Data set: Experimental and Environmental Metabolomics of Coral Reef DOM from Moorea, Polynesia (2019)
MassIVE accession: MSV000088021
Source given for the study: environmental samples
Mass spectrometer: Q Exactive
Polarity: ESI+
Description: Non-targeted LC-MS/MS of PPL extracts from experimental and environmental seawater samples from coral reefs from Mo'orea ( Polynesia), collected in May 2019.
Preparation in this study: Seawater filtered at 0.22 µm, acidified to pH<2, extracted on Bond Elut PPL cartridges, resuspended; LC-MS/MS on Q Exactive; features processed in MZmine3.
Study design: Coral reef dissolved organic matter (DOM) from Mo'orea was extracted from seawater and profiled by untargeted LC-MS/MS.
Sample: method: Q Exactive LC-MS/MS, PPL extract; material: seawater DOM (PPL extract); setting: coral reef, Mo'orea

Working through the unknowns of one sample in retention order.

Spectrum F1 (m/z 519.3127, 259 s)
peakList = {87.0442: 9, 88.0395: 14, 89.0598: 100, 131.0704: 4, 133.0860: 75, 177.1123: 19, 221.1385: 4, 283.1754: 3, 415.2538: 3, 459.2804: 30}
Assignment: Ion C21H47N2O12+, likely [M+NH4]+ of C21H43NO12; structure open.
Possible structures for C21H43NO12 [M+NH4]+ (probability): NC(=O)OCCOCCOCCOCCOCCOCCOCCOCCOCCOCCO (in silico): 22% | not listed: 78%
Peaks: 459.2804: C20H43O11+ loss of CH4N2O | 221.1385: C10H21O5+ | 177.1123: C8H17O4+ | 133.0860: C6H13O3+ | 89.0598: C4H9O2+ | 88.0395: C3H6NO2+ | 87.0442: C4H7O2+

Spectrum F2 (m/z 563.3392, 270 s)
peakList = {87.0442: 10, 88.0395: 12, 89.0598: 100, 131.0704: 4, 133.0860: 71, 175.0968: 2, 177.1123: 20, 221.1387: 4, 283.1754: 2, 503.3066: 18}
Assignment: Ion C23H51N2O13+, likely [M+NH4]+ of C23H47NO13; structure open.
Possible structures for C23H47NO13 [M+NH4]+ (probability): NC(=O)OCCOCCOCCOCCOCCOCCOCCOCCOCCOCCOCCO (in silico): 21% | not listed: 79%
Peaks: 503.3066: C22H47O12+ loss of CH4N2O | 177.1123: C8H17O4+ | 133.0860: C6H13O3+ | 89.0598: C4H9O2+ | 88.0395: C3H6NO2+ | 87.0442: C4H7O2+

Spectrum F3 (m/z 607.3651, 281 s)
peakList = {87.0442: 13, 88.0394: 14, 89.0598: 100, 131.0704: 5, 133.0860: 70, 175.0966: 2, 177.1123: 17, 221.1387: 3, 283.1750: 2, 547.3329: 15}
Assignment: Ion C25H55N2O14+, likely [M+NH4]+ of C25H51NO14; structure open.
Possible structures for C25H51NO14 [M+NH4]+ (probability): NC(=O)OCCOCCOCCOCCOCCOCCOCCOCCOCCOCCOCCOCCO (in silico): 16% | not listed: 84%
Peaks: 547.3329: C24H51O13+ loss of CH4N2O | 177.1123: C8H17O4+ | 133.0860: C6H13O3+ | 131.0704: C6H11O3+ | 89.0598: C4H9O2+ | 88.0394: C3H6NO2+ | 87.0442: C4H7O2+

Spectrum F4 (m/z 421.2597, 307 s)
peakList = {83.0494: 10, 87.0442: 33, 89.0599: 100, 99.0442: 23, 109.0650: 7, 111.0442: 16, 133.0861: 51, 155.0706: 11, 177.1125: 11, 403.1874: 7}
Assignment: Ranked ion formulas (unconfirmed): C24H37O6+, score 0.29. Fragments with one fitting formula: 155.0706 C8H11O3+, 133.0861 C6H13O3+, 111.0442 C6H7O2+, 109.0650 C7H9O+, 99.0442 C5H7O2+, 89.0599 C4H9O2+, 87.0442 C4H7O2+, 83.0494 C5H7O+. Often a marker: 133.0861 (polyethylene glycol unit), 89.0599 (polyethylene glycol unit); isomers are possible.

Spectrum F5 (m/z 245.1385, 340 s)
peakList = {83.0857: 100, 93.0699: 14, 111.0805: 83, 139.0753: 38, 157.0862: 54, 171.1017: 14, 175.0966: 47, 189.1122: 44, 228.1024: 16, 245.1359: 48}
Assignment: Ion C12H21O5+, likely [M+H]+ of C12H20O5; structure open.
Peaks: 245.1359: precursor | 189.1122: C9H17O4+ loss of C3H4O | 175.0966: C8H15O4+ loss of C4H6O | 171.1017: C9H15O3+ loss of C3H6O2 | 157.0862: C8H13O3+ loss of C4H8O2 | 139.0753: C8H11O2+ loss of C4H10O3 | 111.0805: C7H11O+ loss of C5H10O4 | 93.0699: C7H9+ loss of C5H12O5 | 83.0857: C6H11+ loss of C6H10O5

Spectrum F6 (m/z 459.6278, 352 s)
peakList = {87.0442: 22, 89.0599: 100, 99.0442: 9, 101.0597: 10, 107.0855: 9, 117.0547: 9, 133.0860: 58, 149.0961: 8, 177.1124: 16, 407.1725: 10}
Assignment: Fragments with one fitting formula: 149.0961 C10H13O+, 133.0860 C6H13O3+, 117.0547 C5H9O3+, 107.0855 C8H11+, 101.0597 C5H9O2+, 99.0442 C5H7O2+, 89.0599 C4H9O2+, 87.0442 C4H7O2+. Often a marker: 133.0860 (polyethylene glycol unit), 89.0599 (polyethylene glycol unit); isomers are possible.

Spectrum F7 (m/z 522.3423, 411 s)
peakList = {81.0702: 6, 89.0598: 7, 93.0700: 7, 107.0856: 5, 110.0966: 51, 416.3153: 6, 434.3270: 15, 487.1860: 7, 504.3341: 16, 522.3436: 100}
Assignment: Ion C29H48NO7+, likely [M+H]+ of C29H47NO7; structure open.
Peaks: 522.3436: precursor | 434.3270: C26H44NO4+ loss of C3H4O3 | 416.3153: C26H42NO3+ loss of C3H6O4 | 110.0966: C7H12N+ | 107.0856: C8H11+ | 93.0700: C7H9+ | 81.0702: C6H9+

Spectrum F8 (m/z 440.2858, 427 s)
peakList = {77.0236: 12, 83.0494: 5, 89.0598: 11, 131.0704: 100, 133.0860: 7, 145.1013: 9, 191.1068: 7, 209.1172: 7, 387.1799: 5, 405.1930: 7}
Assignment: Tentative composition C20H42NO9+. This ion alone may not settle the call.
Peaks: 209.1172: C12H17O3+ | 191.1068: C12H15O2+ | 145.1013: C11H13+ | 133.0860: C6H13O3+ | 131.0704: C6H11O3+ | 89.0598: C4H9O2+ | 83.0494: C5H7O+ | 77.0236: C2H5O3+

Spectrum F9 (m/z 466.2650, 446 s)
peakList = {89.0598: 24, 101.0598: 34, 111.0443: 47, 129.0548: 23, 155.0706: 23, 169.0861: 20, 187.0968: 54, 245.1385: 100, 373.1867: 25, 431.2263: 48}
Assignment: Ion C21H40NO10+, likely [M+NH4]+ of C21H36O10; structure open.
Peaks: 373.1867: C18H29O8+ loss of C3H11NO2 | 245.1385: C12H21O5+ | 187.0968: C9H15O4+ | 169.0861: C9H13O3+ | 155.0706: C8H11O3+ | 129.0548: C6H9O3+ | 111.0443: C6H7O2+ | 101.0598: C5H9O2+ | 89.0598: C4H9O2+

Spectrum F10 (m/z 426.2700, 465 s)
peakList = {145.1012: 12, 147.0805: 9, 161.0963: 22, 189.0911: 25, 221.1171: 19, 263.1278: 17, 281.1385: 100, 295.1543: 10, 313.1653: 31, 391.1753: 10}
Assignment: Tentative composition C19H40NO9+. This spectrum alone may not be enough to confirm it.

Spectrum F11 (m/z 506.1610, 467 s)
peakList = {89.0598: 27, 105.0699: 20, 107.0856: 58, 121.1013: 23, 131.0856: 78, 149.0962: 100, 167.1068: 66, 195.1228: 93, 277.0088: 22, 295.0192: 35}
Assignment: Ranked ion formulas (unconfirmed): C19H28N3O13+, score 0.14; C26H29NNaO6S+, score 0.09. Fragments with one fitting formula: 167.1068 C10H15O2+, 149.0962 C10H13O+, 131.0856 C10H11+, 121.1013 C9H13+, 107.0856 C8H11+, 105.0699 C8H9+, 89.0598 C4H9O2+. Often a marker: 89.0598 (polyethylene glycol unit); isomers are possible.

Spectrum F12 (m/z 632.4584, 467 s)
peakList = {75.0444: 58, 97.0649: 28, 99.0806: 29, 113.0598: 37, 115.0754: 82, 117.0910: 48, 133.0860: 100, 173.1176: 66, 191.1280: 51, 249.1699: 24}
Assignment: [M+NH4]+ of C30H62O12; a weak lead is CC(O)COC(C)COC(C)COC(COCC(C)OCC(C)OC(C)CO)COCC(C)OCC(C)OC(C)CO or something close to it.
Peaks: 249.1699: C12H25O5+ | 191.1280: C9H19O4+ | 173.1176: C9H17O3+ | 133.0860: C6H13O3+ | 117.0910: C6H13O2+ | 115.0754: C6H11O2+ | 113.0598: C6H9O2+ | 99.0806: C6H11O+ | 97.0649: C6H9O+ | 75.0444: C3H7O2+

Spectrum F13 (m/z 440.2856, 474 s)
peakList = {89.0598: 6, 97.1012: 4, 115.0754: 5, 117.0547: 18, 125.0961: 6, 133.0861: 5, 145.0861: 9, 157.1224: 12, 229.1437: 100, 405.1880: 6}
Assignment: Tentative composition C20H42NO9+.
Peaks: 229.1437: C12H21O4+ | 157.1224: C9H17O2+ | 145.0861: C7H13O3+ | 133.0861: C6H13O3+ | 125.0961: C8H13O+ | 117.0547: C5H9O3+ | 115.0754: C6H11O2+ | 97.1012: C7H13+ | 89.0598: C4H9O2+

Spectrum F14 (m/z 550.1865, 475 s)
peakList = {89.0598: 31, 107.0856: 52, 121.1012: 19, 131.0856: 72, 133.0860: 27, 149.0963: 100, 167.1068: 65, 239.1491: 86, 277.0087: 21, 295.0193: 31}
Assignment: Fragments with one fitting formula: 167.1068 C10H15O2+, 149.0963 C10H13O+, 133.0860 C6H13O3+, 131.0856 C10H11+, 121.1012 C9H13+, 107.0856 C8H11+, 89.0598 C4H9O2+. Often a marker: 133.0860 (polyethylene glycol unit), 89.0598 (polyethylene glycol unit); isomers are possible.

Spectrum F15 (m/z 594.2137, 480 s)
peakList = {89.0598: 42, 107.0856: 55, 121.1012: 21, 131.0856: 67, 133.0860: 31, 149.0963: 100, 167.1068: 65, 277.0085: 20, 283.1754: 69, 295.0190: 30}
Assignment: Fragments with one fitting formula: 167.1068 C10H15O2+, 149.0963 C10H13O+, 133.0860 C6H13O3+, 131.0856 C10H11+, 121.1012 C9H13+, 107.0856 C8H11+, 89.0598 C4H9O2+. Often a marker: 133.0860 (polyethylene glycol unit), 89.0598 (polyethylene glycol unit); isomers are possible.
